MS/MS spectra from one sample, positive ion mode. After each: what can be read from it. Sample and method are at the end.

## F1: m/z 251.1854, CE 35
(59.0495) 999 [C3H7O+] | (176.8754) 148 | (57.0337) 136 [C3H5O+] | (117.0913) 76 [C6H13O2+] | (79.9145) 53
Assignment: [M+H]+ of C12H26O5; best candidate, uncertain: Tetrapropylene glycol, CC(O)COC(C)COC(C)COC(C)CO. Confidence 0.53. Observed at 9.7 min.
Possible structures for C12H26O5 [M+H]+ (probability): Tetrapropylene glycol, CC(O)COC(C)COC(C)COC(C)CO, p=0.53 | CC(O)COC(C)COCC(C)OCC(C)O, p=0.06 | 1-[2-[2-(2-hydroxypropoxy)propoxy]propoxy]propan-2-ol, CC(O)COCC(C)OCC(C)OCC(C)O, p=0.05 | CC(O)COCC(C)OC(C)COCC(C)O, p=0.05 | 3-[3-[3-(3-hydroxypropoxy)propoxy]propoxy]propan-1-ol, OCCCOCCCOCCCOCCCO, p=0.05 | something else, p=0.26

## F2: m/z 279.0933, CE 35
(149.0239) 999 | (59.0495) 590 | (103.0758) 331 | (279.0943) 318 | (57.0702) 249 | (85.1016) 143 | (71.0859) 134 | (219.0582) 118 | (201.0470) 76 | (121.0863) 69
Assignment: Ion formula probably C18H16OP+. Much of the strong signal is not assigned to this ion. The spectrum may be mixed. Observed at 9.6 min.

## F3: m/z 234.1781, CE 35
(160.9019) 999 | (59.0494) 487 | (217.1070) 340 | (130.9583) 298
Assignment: Ion formula probably C12H25O4+. The selected precursor is its M+1 isotope peak. The spectrum may be mixed. Observed at 9.6 min.

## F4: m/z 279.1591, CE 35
(149.0238) 999 [C8H5O3+] | (59.0495) 376 [C3H7O+] | (103.0759) 215 [C5H11O2+] | (57.0702) 193 [C4H9+] | (219.0577) 133 | (71.0858) 103 [C5H11+] | (85.1014) 87 [C6H13+] | (201.0469) 59 | (121.0863) 42 [C5H13O3+] | (104.0789) 41
Assignment: C16H23O4+; most likely C16H22O4 as [M+H]+. No structure assigned. Confidence 0.99. The spectrum may be mixed. Observed at 9.7 min.
Possible structures for C16H22O4 [M+H]+ (probability): Dibutyl phthalate, CCCCOC(=O)c1ccccc1C(=O)OCCCC, p=0.30 | MEHP, CCCCC(CC)COC(=O)c1ccccc1C(=O)O, p=0.13 | Diisobutyl phthalate, CC(C)COC(=O)c1ccccc1C(=O)OCC(C)C, p=0.09 | Octyl hydrogen phthalate, CCCCCCCCOC(=O)c1ccccc1C(=O)O, p=0.05 | something else, p=0.43

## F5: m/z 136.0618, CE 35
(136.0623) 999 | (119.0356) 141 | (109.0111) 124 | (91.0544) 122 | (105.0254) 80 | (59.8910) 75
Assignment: Ion formula C5H6N5+; adduct and structure open. Observed at 9.6 min.

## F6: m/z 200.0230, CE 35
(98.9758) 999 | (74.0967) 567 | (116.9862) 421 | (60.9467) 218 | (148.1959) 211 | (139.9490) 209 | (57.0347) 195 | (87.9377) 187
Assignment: Reads as inorganic or metal-containing ion. A better scan would help confirm this. Confidence 0.78. Observed at 9.6 min.

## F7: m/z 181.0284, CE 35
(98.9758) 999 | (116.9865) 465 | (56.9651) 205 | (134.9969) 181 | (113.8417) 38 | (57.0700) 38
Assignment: Reads as inorganic or metal-containing ion. Confidence 0.80. Observed at 9.6 min.

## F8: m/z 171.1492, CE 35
(72.0448) 999 [C3H6NO+] | (89.0712) 439 [C3H9N2O+] | (171.1498) 415 [C9H19N2O+ (precursor)] | (94.9300) 302 | (112.8961) 273 | (83.0856) 213 [C6H11+] | (55.0545) 144 [C4H7+] | (127.0863) 123 [C6H11N2O+]
Assignment: [M+H]+ of C9H18N2O; best candidate, uncertain: 3-Cyclohexyl-1,1-dimethylurea, CN(C)C(=O)NC1CCCCC1. Confidence 0.60. Observed at 9.6 min.
Possible structures for C9H18N2O [M+H]+ (probability): 3-Cyclohexyl-1,1-dimethylurea, CN(C)C(=O)NC1CCCCC1, p=0.60 | N,N,4,4,6-pentamethyl-5,6-dihydro-1,3-oxazin-2-amine, CC1CC(C)(C)N=C(N(C)C)O1, p=0.05 | something else, p=0.35

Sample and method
Source: Vibrio cholerae
Acquired on: Thermo Fusion Orbitrap
Material: bacterial cells
Strain: N16961 background
Method: hilic pos
Title: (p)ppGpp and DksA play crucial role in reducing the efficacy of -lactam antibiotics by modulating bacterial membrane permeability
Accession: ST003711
